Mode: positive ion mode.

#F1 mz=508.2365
{"mass": [89.0598,90.0633,133.0855,134.0896,138.0543,305.1564,306.1600,327.1996,328.2041,329.2076,384.1835,388.1966,420.1880,465.8541,508.2366], "i": [9,1,5,1,1,34,1,1,1,1,1,1,1,1,100], "ann": ["C4H9O2+","","","","","C12H26NaO7+","","","","","","","","","C20H39NNaO12+ precursor"]}
Annotation: Likely formula C20H39NO12 ([M+Na]+, ion C20H39NNaO12+). (p = 0.83). Eluted at 1.7 min.
Candidates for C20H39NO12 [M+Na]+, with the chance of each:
- CC(=O)NC1C(OCCOCCOCCOCCOCCOCCO)OC(CO)C(O)C1O (in silico), p=0.21
- something else, p=0.79

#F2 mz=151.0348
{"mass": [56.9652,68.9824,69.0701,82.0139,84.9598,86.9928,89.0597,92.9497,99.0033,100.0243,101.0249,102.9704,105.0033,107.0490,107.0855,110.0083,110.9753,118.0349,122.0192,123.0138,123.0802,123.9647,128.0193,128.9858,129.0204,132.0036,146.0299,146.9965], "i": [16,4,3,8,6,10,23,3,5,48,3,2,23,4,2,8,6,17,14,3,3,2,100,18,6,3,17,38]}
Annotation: Reads as magnesium adduct ion (MgC5H7N2O2+). A better scan would help confirm this. (p = 0.77). Eluted at 1.7 min.

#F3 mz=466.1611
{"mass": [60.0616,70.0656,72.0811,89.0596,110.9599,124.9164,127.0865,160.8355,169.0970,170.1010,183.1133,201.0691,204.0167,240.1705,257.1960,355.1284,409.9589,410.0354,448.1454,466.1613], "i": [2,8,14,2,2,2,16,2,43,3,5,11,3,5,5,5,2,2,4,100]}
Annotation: Low-mass fragments fit 89.0596 C4H9O2+, 72.0811 C4H10N+, 70.0656 C4H8N+. Possible markers: 70.0656 (proline immonium). Tentative formulas, best first: C24H24N3O7+ (68% of fragment height). Eluted at 1.7 min.

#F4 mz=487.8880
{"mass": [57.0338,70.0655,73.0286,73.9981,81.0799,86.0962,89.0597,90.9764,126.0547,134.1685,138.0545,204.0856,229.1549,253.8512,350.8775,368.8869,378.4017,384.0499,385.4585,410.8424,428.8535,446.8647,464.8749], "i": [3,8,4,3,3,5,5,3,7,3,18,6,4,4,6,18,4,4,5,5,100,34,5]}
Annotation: Likely inorganic or metal-containing ion. (p = 0.80). Eluted at 1.7 min.

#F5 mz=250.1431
{"mass": [56.9652,84.9598,86.0963,87.0442,89.0597,102.9701,105.0699,106.0732,120.0808,134.0964,146.0963,158.9282,176.1067,176.9384,186.9225,190.1220,192.1019,203.9372,204.9331,208.9431,214.9175,222.9438,226.9544,232.1339,232.9281,233.9172,242.9229,250.1434], "i": [3,17,3,5,4,3,86,3,3,25,3,6,5,7,3,3,5,7,9,7,4,3,9,6,36,3,6,100], "ann": ["","","","C4H7O2+","","","C8H9+","","","C9H12N+","","","C11H14NO+ (C3H6O2 lost)","","","","C11H14NO2+ (C3H6O lost)","","","","","","","C14H18NO2+ (H2O lost)","","","","C14H20NO3+ precursor"]}
Annotation: Ion formula probably C14H20NO3+. (p = 0.63). Eluted at 1.6 min.

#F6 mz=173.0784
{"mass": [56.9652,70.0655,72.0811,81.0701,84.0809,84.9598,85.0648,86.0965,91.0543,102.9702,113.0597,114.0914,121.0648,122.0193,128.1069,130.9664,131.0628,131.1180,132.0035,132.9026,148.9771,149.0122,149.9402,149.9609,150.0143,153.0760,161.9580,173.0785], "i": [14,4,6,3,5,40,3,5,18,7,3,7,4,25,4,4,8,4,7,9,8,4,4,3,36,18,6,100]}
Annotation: Low-mass fragments fit 70.0655 C4H8N+. Eluted at 1.5 min.

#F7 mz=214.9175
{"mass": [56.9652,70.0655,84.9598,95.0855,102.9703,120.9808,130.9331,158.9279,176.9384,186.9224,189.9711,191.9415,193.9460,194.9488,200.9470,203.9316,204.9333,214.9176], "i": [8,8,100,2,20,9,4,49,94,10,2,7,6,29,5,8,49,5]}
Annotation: Likely inorganic or metal-containing ion. (p = 0.80). Eluted at 1.6 min.

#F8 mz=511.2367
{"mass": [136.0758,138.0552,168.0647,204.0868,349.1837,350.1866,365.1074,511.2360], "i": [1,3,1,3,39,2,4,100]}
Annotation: Mass differences fit C6H10O5 to 349.1837. Low-mass fragments fit 138.0552 C7H8NO2+. Eluted at 1.7 min.

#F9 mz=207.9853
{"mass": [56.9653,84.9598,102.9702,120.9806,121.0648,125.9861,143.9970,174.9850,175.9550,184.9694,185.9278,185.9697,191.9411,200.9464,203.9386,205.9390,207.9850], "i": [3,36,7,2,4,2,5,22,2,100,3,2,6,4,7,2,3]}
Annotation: Likely inorganic or metal-containing ion. (p = 0.80). Eluted at 1.5 min.

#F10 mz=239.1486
{"mass": [70.0654,72.0810,84.9597,87.0442,89.0597,90.0630,107.0705,120.0808,133.0859,138.0912,155.1177,173.0920,177.1123,195.1233,199.0279,216.9504,217.0384,234.9612,235.0488,239.1483], "i": [6,5,11,2,100,2,2,7,40,6,6,2,4,2,3,7,8,8,2,5], "ann": ["","","","","C4H9O2+ (*CCOCCO)","","","","","","","","","","","","","","","C10H23O6+ precursor"]}
Annotation: [M+H]+ of C10H22O6, probably pentaethylene glycol, OCCOCCOCCOCCOCCO. Likely class: Organooxygen compounds. (p = 0.84). Eluted at 1.5 min.
Candidates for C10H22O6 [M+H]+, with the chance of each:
- pentaethylene glycol, OCCOCCOCCOCCOCCO, p=0.84
- something else, p=0.16

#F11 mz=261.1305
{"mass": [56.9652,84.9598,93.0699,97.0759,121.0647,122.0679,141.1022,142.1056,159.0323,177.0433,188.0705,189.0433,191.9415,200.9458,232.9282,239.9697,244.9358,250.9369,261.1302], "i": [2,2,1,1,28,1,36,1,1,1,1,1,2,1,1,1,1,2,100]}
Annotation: Composition C10H22NaO6+; not identified further. This ion alone may not settle the call. Eluted at 1.7 min.

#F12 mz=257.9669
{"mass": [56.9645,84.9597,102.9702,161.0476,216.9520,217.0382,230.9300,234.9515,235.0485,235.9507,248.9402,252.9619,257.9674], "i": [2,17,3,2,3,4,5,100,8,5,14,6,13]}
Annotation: Likely inorganic or metal-containing ion. (p = 0.80). Eluted at 1.6 min.

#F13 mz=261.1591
{"mass": [56.9653,84.0808,84.9598,86.0965,93.0701,121.0648,141.1023,142.1057,159.0326,177.0436,188.0707,191.9424,200.9464,232.9280,233.1058,239.9696,244.9371,248.9758,250.9383,258.9091,261.1597], "i": [1,1,3,1,2,33,45,1,2,1,2,2,1,2,1,1,1,2,3,1,100], "ann": ["","","","","C7H9+","C8H9O+","C7H13N2O+","","","","","","","","","","","","","","C15H21N2O2+ precursor"]}
Annotation: Ion formula probably C15H21N2O2+. The call may need more than this one scan. (p = 0.60). Eluted at 1.7 min.

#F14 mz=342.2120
{"mass": [59.0496,60.0812,87.0441,89.0597,103.0389,103.0752,107.0701,131.0702,133.0858,147.0651,163.0757,163.0963,165.1118,175.0965,177.1121,191.0910,195.1227,207.1223,235.1177,251.1486,269.1591,279.1434,296.8718,297.1537,298.1562,314.8806,332.8929,342.2115], "i": [4,7,25,66,100,6,4,23,40,13,3,10,3,13,21,10,3,4,4,12,15,13,3,76,5,12,5,7], "ann": ["C3H7O+","","C4H7O2+","C4H9O2+","C4H7O3+","C5H11O2+","C4H11O3+","C6H11O3+","","C6H11O4+","","C7H15O4+","","C8H15O4+","C8H17O4+","","","","","C11H23O6+ (C3H9NO2 lost)","C11H25O7+ (C3H7NO lost)","C12H23O7+ (C2H9NO lost)","","C12H25O8+ (C2H7N lost)","","","","C14H32NO8+ precursor"]}
Annotation: Tentatively CCOC(=O)COCCOCCOCCOCCOCCO or a related isomer (C14H28O8, [M+NH4]+). (p = 0.51). Eluted at 1.5 min.
Candidates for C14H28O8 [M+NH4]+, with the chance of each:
- CCOC(=O)COCCOCCOCCOCCOCCO, p=0.42
- something else, p=0.58

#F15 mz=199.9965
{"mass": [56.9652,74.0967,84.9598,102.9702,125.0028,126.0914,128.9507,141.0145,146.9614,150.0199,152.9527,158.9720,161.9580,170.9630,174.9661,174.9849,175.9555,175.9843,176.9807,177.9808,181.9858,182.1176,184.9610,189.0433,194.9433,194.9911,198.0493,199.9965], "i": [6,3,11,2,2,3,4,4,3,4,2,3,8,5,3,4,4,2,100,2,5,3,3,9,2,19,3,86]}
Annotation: Likely inorganic or metal-containing ion. (p = 0.80). Eluted at 1.7 min.

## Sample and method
Species: Homo sapiens
Acquired on: Q Exactive
Study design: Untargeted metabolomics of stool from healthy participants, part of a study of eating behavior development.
Clinical group: healthy
Extract: ethanol-water (9:1)
Material: stool
Method: C18 RP-UHPLC, Q Exactive, positive mode
Title: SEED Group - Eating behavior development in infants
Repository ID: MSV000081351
